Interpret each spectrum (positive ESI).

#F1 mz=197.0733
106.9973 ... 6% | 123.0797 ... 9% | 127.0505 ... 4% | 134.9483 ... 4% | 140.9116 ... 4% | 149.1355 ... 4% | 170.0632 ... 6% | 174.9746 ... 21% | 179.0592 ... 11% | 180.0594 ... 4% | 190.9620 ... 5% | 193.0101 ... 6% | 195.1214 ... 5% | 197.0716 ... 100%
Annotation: Neutral losses: HCN to 170.0632. No formula scored well. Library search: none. It comes off at 2.1 min.

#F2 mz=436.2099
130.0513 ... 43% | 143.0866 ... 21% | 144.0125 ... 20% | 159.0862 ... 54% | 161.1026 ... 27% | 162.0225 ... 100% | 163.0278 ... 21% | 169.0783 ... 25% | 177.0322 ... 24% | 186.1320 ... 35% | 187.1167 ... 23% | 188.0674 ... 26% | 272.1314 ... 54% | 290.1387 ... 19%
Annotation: Best ion formula, uncertain: C18H34N3O7S+. It comes off at 3.4 min.
Chance of each structure for C18H33N3O7S [M+H]+: Glutamyl-S-(C8H17O)-cysteinylglycine, CCCCCCCC(O)SCC(NC(=O)CCC(N)C(=O)O)C(=O)NCC(=O)O (0.12); CCC(O)CCCCCSCC(NC(=O)CCC(N)C(=O)O)C(=O)NCC(=O)O (in silico) (0.09); other (0.79)
Peaks: 130.0513 C5H8NO3+; 143.0866 C11H11+; 144.0125 C5H6NO2S+; 162.0225 C5H8NO3S+; 186.1320 C10H20NS+; 187.1167 C10H19OS+; 188.0674 C6H10N3O4+; 272.1314 C13H22NO3S+ loss of C5H12N2O4; 290.1387 C16H20NO4+ loss of C2H14N2O3S

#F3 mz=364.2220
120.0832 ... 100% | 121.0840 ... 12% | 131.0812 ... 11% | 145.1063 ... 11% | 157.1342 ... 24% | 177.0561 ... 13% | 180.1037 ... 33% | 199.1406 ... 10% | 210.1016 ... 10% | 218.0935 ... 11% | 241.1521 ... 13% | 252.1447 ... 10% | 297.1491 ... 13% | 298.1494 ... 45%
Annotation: Best ion formula, uncertain: C19H30N3O4+. Some main peaks are unassigned, so the spectrum may be mixed. It comes off at 3.5 min.

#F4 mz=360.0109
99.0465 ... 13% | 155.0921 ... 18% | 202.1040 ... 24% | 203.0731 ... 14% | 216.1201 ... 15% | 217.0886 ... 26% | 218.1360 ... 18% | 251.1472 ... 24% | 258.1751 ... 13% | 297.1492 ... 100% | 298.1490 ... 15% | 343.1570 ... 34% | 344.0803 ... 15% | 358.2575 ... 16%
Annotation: No formula scored well. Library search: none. It comes off at 3.6 min.

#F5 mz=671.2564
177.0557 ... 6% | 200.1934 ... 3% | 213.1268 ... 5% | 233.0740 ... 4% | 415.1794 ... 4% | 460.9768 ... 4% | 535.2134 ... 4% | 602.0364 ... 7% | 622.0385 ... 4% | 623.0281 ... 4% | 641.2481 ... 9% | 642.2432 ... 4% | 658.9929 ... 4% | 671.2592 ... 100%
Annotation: Neutral losses: CH2O to 641.2481. No formula scored well. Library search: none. It comes off at 4.0 min.

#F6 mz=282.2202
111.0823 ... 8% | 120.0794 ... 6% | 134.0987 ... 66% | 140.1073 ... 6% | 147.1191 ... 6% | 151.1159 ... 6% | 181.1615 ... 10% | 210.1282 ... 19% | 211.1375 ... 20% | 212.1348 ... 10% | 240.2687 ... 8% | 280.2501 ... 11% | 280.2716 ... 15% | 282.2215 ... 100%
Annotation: Best ion formula, uncertain: C20H28N+. It comes off at 7.6 min.

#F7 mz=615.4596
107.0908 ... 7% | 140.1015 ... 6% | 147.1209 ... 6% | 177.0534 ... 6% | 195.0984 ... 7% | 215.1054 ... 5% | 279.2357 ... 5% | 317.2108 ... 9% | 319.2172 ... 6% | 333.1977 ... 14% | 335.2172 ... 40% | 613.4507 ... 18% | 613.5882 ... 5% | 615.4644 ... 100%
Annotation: Best ion formula, uncertain: C36H64NaO6+. This scan alone may not settle the call. It comes off at 8.3 min.

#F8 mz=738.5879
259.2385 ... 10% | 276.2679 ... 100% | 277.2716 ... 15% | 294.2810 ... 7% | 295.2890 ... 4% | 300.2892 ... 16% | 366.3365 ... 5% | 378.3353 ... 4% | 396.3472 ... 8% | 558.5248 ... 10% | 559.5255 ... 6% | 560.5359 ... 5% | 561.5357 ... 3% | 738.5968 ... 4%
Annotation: Best ion formula, uncertain: C43H80NO8+. Another ion of the same compound would help confirm this. It comes off at 9.3 min.

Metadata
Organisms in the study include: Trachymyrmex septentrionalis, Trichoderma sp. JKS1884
Mass spectrometer: maXis
Sample metadata: time: day 2; material: fungus garden; treatment: untreated (dry); extract: dichloromethane:methanol 2:1
Dataset: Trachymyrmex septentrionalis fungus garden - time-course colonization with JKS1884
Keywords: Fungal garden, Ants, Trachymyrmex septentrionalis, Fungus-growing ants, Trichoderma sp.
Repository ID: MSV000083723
